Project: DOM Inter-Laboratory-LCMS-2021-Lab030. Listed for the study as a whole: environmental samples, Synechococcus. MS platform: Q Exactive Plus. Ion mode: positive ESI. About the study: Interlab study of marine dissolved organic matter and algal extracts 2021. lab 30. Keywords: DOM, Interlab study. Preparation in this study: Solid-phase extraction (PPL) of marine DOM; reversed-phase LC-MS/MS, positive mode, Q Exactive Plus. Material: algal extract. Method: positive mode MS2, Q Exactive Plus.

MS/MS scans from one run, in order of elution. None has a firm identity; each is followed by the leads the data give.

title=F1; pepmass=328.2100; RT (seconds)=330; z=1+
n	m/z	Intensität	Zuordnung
1	70.065	432	C4H8N+
2	81.069	213	C6H9+
3	89.059	204
4	93.069	240	C7H9+
5	95.048	391	C6H7O+
6	95.085	236	C7H11+
7	96.044	239	C5H6NO+
8	99.043	370	C5H7O2+
9	107.085	259	C8H11+
10	109.064	238	C7H9O+
11	109.100	395	C8H13+
12	123.079	417	C8H11O+
13	125.095	436	C8H13O+
14	142.122	585	C8H16NO+
15	158.117	999	C8H16NO2+
16	165.090	263	C10H13O2+
17	170.080	613	C8H12NO3+
18	183.100	739	C10H15O3+
19	196.132	247	C11H18NO2+
20	207.136	244	C13H19O2+
21	265.142	430	C15H21O4+ (loss of C2H9NO)
22	270.204	621	C15H28NO3+ (loss of C2H2O2)
23	275.126	252
24	282.882	219
25	293.136	445
26	296.111	706
27	310.236	680
28	311.146	252
-> Ion formula probably C17H30NO5+. (p = 0.86)

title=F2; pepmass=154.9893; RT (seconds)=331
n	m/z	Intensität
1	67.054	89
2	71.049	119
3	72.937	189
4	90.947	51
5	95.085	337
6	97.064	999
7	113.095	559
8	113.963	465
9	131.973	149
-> Likely iron adduct ion: FeC4H7N2O+. This scan alone may not settle the call. (p = 0.87)

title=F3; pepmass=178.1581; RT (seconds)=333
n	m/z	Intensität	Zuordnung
1	58.065	198	C3H8N+
2	88.021	38
3	91.054	100	C7H7+ (loss of C5H13N)
4	105.069	280	C8H9+ (loss of C4H11N)
5	119.048	517
6	121.064	28
7	122.096	169	C8H12N+ (loss of C4H8)
8	133.100	28	C10H13+ (loss of C2H7N)
9	160.074	32
10	178.158	999	C12H20N+ (precursor)
-> Ion formula probably C12H20N+. (p = 0.82)

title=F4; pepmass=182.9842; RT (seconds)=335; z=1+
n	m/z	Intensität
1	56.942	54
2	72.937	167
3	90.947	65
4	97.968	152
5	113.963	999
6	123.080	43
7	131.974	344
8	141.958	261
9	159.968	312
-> Likely inorganic or metal-containing ion. (p = 0.80)

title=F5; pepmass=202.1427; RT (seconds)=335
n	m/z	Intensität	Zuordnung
1	55.054	59	C4H7+
2	57.070	65	C4H9+
3	58.065	65	C3H8N+
4	67.054	51	C5H7+
5	69.070	223	C5H9+
6	71.085	244	C5H11+
7	72.044	116	C3H6NO+
8	81.069	89	C6H9+
9	83.085	313	C6H11+
10	93.069	118	C7H9+
11	95.085	74	C7H11+
12	97.064	101	C6H9O+
13	97.101	138	C7H13+
14	99.080	318	C6H11O+
15	100.075	49	C5H10NO+
16	104.070	999	C4H10NO2+ (loss of C6H10O)
17	107.085	154	C8H11+ (loss of C2H9NO3)
18	109.101	69	C8H13+ (loss of C2H7NO3)
19	111.080	112	C7H11O+ (loss of C3H9NO2)
20	118.085	47	C5H12NO2+ (loss of C5H8O)
21	121.100	79	C9H13+ (loss of CH7NO3)
22	125.095	145	C8H13O+ (loss of C2H7NO2)
23	128.106	137	C7H14NO+ (loss of C3H6O2)
24	142.122	75	C8H16NO+ (loss of C2H4O2)
25	149.132	482
26	167.142	264
27	170.117	716	C9H16NO2+ (loss of CH4O)
28	184.169	108
-> Likely formula C10H19NO3 ([M+H]+, ion C10H20NO3+). (p = 0.89)

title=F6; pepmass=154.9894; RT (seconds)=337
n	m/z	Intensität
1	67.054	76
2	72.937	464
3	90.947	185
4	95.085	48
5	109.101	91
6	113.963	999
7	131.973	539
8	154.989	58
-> Likely inorganic or metal-containing ion. (p = 0.80)

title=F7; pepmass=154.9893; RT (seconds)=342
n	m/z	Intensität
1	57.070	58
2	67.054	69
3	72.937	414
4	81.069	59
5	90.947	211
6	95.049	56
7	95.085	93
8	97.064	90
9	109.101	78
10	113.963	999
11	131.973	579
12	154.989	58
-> Likely inorganic or metal-containing ion. (p = 0.80)

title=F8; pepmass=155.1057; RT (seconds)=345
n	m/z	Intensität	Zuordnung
1	67.054	83	C5H7+ (loss of C4H8O2)
2	71.049	117	C4H7O+ (loss of C5H8O)
3	72.937	152
4	95.085	309	C7H11+ (loss of C2H4O2)
5	97.064	999	C6H9O+ (loss of C3H6O)
6	113.095	500	C7H13O+ (loss of C2H2O)
7	113.963	331
8	131.973	125
9	155.106	65	C9H15O2+ (precursor)
-> Likely formula C9H14O2 ([M+H]+, ion C9H15O2+). (p = 0.83).
Possible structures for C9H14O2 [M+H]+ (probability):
non-7-ene-2,4-dione, CC=CCCC(=O)CC(C)=O, p=0.19
4-methyloct-3-ene-2,7-dione, CC(=O)C=C(C)CCC(C)=O, p=0.11
3-ethylideneheptane-2,6-dione, CC=C(CCC(C)=O)C(C)=O, p=0.08
not listed, p=0.62

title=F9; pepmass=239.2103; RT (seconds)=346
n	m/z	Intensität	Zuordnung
1	85.028	46
2	89.059	43
3	125.095	53	C8H13O+
4	137.096	56	C9H13O+
5	137.107	227	C8H13N2+
6	179.105	54
7	207.184	71	C13H23N2+ (loss of CH4O)
8	221.116	55
9	221.200	999	C14H25N2+ (loss of H2O)
10	239.210	966	C14H27N2O+ (precursor)
-> Ion formula probably C14H27N2O+. (p = 0.65)

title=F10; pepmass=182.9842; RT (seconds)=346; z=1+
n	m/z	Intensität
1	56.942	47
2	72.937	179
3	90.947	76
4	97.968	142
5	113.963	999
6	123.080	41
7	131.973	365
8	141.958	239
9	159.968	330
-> Likely inorganic or metal-containing ion. (p = 0.80)

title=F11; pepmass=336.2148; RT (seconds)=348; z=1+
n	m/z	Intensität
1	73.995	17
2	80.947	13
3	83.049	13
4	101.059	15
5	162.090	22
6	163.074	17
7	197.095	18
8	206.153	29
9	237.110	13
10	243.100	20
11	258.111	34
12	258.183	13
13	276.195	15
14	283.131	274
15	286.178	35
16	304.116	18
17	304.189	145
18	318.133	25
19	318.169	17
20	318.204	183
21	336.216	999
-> Mass differences fit H2O to 318.204, CH4O to 304.189. Fragments with one fitting formula: 101.059 C5H9O2+.

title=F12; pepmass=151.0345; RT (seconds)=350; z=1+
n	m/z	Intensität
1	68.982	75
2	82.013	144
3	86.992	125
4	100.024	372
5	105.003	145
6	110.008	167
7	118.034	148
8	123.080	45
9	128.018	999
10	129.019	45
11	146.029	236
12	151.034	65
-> Likely magnesium adduct ion: MgC5H7N2O2+. (p = 0.79)

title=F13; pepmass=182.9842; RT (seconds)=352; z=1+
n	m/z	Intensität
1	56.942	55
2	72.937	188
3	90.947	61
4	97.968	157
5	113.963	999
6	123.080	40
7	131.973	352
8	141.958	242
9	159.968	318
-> Likely inorganic or metal-containing ion. (p = 0.80)

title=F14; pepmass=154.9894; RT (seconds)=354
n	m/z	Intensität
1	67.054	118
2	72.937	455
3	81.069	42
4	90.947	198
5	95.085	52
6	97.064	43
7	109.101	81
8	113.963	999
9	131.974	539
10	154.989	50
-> Likely inorganic or metal-containing ion. (p = 0.80)

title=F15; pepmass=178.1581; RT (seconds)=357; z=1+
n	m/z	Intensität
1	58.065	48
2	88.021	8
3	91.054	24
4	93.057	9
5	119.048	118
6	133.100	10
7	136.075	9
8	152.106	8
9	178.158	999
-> Ion formula probably C12H20N+.

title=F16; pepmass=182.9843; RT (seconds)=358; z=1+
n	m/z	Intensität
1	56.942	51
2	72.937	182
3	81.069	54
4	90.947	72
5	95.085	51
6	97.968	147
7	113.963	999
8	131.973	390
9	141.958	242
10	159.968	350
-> Likely inorganic or metal-containing ion. (p = 0.80)

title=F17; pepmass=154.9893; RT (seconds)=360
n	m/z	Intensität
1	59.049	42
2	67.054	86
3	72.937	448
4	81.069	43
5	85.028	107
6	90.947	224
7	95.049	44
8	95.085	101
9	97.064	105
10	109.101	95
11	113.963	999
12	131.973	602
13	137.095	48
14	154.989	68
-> Likely inorganic or metal-containing ion. (p = 0.80)

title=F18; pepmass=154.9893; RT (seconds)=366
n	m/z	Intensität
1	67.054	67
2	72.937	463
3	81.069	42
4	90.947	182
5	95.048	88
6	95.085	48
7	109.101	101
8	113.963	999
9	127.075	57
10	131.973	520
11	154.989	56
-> Likely inorganic or metal-containing ion. (p = 0.80)

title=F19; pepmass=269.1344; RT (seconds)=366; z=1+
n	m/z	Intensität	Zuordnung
1	81.069	42	C6H9+
2	93.069	34	C7H9+
3	95.085	26	C7H11+
4	101.059	22	C5H9O2+
5	101.107	22
6	105.069	24	C8H9+
7	107.085	39	C8H11+
8	111.043	25	C6H7O2+
9	121.064	59	C8H9O+
10	123.080	26	C8H11O+
11	135.080	23	C9H11O+
12	147.116	24	C11H15+
13	149.095	22	C10H13O+
14	163.074	71	C10H11O2+
15	173.095	33	C12H13O+ (loss of H9NaO4)
16	177.090	43	C11H13O2+ (loss of CH9NaO3)
17	191.106	57	C12H15O2+ (loss of H7NaO3)
18	191.142	22
19	195.083	43
20	195.101	46	C11H15O3+ (loss of CH7NaO2)
21	209.116	25	C12H17O3+ (loss of H5NaO2)
22	219.100	53
23	233.116	25
24	233.152	39
25	237.111	100
26	251.125	22	C12H20NaO4+ (loss of H2O)
27	251.166	33
28	269.134	999	C12H22NaO5+ (precursor)
-> Ion formula probably C12H22NaO5+. Another ion of the same compound would help confirm this. (p = 0.64)
